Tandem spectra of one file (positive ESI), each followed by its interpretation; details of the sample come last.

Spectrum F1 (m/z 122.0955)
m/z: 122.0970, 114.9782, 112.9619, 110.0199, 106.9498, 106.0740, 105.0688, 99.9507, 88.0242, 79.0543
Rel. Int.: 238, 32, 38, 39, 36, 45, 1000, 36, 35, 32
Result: The ion is C8H12N+. Likely class: Benzene and substituted derivatives. A better scan would help confirm this. Confidence 0.97. tR 698 s.
Assigned peaks: 105.0688 C8H9+ (loss of NH3) | 122.0970 C8H12N+ precursor

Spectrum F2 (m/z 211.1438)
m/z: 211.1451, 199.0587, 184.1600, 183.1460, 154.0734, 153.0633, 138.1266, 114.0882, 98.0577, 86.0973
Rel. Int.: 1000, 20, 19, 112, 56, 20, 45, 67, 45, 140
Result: [M+H]+ of C11H18N2O2; a weak lead is Cyclo(proline-leucine), CC(C)CC1NC(=O)C2CCCN2C1=O or something close to it. tR 649 s.

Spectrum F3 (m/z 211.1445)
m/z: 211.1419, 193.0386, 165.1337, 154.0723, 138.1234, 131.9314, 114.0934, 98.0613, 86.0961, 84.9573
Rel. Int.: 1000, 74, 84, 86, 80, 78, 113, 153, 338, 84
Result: [M+H]+ of C11H18N2O2; a weak lead is Cyclo(proline-leucine), CC(C)CC1NC(=O)C2CCCN2C1=O or something close to it. tR 749 s.

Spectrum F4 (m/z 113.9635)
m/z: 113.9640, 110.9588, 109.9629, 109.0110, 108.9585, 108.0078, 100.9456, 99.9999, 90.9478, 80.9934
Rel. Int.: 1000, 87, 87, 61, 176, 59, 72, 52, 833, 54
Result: Likely inorganic or metal-containing ion. Confidence 0.80. tR 693 s.

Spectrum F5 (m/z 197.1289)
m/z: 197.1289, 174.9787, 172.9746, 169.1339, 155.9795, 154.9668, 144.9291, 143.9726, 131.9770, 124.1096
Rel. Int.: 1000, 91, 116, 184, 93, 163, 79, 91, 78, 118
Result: Best ion formula, uncertain: C10H17N2O2+. A better scan would help confirm this. tR 620 s.

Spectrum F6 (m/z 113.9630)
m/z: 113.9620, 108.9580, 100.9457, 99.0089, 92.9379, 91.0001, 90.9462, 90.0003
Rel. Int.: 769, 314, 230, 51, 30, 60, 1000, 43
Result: Likely inorganic or metal-containing ion. Confidence 0.80. tR 638 s.

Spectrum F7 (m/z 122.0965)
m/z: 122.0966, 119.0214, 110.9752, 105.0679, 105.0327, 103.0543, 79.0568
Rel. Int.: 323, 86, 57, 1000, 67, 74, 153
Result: The ion is C8H12N+. A better scan would help confirm this. Confidence 0.98. tR 653 s.
Assigned peaks: 105.0679 C8H9+ (loss of NH3) | 122.0966 C8H12N+ precursor

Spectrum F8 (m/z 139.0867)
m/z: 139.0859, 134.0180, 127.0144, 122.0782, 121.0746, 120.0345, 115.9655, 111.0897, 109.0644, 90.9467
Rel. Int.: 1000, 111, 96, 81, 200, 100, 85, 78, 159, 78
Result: Likely formula C7H10N2O ([M+H]+, ion C7H11N2O+). tR 778 s.

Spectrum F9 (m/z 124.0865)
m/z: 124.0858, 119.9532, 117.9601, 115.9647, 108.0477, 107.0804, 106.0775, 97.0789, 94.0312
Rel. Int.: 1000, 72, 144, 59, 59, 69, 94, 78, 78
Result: The ion is C6H10N3+. A better scan would help confirm this. tR 700 s.

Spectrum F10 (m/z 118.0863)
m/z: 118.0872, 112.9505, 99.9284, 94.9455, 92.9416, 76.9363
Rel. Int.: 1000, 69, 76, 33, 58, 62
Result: Best ion formula, uncertain: C5H12NO2+. tR 734 s.

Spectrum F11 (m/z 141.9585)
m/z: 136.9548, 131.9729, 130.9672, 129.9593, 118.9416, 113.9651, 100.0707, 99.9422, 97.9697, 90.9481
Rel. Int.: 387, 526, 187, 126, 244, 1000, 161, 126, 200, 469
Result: Likely inorganic or metal-containing ion. Confidence 0.80. tR 642 s.

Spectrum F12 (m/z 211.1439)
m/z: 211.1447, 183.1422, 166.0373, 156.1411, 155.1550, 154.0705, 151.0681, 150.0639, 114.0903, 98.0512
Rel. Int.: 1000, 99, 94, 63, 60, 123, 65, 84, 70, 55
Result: The ion is C11H19N2O2+. A better scan would help confirm this. tR 715 s.

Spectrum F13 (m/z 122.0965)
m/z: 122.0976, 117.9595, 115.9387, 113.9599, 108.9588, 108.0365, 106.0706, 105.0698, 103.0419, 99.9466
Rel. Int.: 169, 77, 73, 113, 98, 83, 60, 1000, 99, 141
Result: The ion is C8H12N+. Likely class: Benzene and substituted derivatives. A better scan would help confirm this. Confidence 0.96. tR 763 s.
Assigned peaks: 105.0698 C8H9+ (loss of NH3) | 122.0976 C8H12N+ precursor

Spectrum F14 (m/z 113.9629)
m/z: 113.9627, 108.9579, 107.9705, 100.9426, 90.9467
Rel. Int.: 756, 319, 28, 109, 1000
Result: Likely iron adduct ion: FeC2H4NO+. A better scan would help confirm this. Confidence 0.89. tR 758 s.

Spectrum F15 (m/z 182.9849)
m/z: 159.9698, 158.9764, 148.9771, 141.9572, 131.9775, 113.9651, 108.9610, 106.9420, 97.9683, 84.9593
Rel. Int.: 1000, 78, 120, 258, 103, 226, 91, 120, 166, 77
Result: Likely inorganic or metal-containing ion. A better scan would help confirm this. Confidence 0.78. tR 752 s.

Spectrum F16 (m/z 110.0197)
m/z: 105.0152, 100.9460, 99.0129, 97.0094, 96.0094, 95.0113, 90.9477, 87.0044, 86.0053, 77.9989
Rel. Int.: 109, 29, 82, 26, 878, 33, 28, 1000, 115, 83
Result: Likely magnesium adduct ion: MgC2H7O2Na+. A better scan would help confirm this. Confidence 0.80. tR 630 s.

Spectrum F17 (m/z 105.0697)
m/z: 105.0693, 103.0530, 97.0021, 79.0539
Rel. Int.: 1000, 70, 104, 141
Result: The ion is C8H9+. tR 723 s.

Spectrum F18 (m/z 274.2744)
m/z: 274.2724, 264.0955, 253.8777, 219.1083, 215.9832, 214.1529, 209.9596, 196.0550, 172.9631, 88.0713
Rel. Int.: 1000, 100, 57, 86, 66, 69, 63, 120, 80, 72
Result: Best ion formula, uncertain: C16H36NO2+. tR 691 s.

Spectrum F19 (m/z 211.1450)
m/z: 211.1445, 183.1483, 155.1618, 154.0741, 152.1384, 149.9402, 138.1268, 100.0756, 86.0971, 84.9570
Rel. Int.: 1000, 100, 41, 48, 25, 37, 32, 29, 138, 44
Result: Best ion formula, uncertain: C11H19N2O2+. tR 781 s.

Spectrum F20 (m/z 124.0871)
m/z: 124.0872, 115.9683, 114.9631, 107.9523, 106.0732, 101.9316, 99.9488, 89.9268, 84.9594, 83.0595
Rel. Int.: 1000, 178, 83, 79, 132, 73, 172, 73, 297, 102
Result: Best ion formula, uncertain: C6H10N3+. A better scan would help confirm this. tR 739 s.

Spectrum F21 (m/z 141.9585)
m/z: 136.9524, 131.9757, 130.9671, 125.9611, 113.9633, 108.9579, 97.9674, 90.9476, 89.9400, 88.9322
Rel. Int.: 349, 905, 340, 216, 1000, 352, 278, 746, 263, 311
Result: Likely inorganic or metal-containing ion. A better scan would help confirm this. Confidence 0.78. tR 760 s.

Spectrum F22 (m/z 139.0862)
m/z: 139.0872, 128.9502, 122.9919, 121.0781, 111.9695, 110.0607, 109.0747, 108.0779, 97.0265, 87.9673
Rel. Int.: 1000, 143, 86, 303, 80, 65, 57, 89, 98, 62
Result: The ion is C7H11N2O+. A better scan would help confirm this. tR 679 s.

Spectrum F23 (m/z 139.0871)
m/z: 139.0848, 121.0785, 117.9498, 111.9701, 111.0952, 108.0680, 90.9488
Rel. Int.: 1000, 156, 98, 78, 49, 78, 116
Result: The ion is C7H11N2O+. A better scan would help confirm this. tR 656 s.

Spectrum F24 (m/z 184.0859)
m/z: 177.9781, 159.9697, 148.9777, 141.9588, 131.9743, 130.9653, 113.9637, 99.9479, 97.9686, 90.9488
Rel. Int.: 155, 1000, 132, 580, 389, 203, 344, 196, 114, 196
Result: Likely inorganic or metal-containing ion. Confidence 0.80. tR 772 s.

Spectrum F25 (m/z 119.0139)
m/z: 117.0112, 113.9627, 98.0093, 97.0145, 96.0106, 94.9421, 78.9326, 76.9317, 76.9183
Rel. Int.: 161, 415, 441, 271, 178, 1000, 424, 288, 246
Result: Likely inorganic or metal-containing ion. A better scan would help confirm this. Confidence 0.75. tR 697 s.

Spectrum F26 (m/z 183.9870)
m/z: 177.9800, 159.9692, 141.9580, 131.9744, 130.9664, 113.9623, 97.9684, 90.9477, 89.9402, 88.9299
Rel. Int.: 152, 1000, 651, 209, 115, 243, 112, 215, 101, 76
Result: Likely inorganic or metal-containing ion. Confidence 0.80. tR 769 s.

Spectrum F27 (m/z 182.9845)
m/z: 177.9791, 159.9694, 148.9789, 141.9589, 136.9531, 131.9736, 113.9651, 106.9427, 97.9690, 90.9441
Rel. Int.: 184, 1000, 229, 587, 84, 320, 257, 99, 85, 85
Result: Likely inorganic or metal-containing ion. Confidence 0.80. tR 657 s.

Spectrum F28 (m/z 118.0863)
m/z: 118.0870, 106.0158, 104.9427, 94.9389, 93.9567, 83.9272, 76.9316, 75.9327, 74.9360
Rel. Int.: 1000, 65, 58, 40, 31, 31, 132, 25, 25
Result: Best ion formula, uncertain: C5H12NO2+. tR 700 s.

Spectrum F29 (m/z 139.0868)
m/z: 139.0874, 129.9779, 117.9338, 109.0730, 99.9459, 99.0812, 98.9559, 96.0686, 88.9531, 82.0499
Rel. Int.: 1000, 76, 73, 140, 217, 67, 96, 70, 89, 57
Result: Best ion formula, uncertain: C7H11N2O+. tR 634 s.

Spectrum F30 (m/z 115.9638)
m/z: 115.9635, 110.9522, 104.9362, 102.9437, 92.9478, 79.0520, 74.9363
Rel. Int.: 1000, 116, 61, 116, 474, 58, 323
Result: Likely inorganic or metal-containing ion. A better scan would help confirm this. Confidence 0.78. tR 719 s.

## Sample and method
Source given for the study: Escherichia coli
Mass spectrometer: maXis 4G
Medium: tryptic soy broth
Extract: solid-phase extraction, methanol eluate
Material: culture supernatant
Data set: AMG Bloom Attack
Keywords: bacteria, cultures, bloom
MassIVE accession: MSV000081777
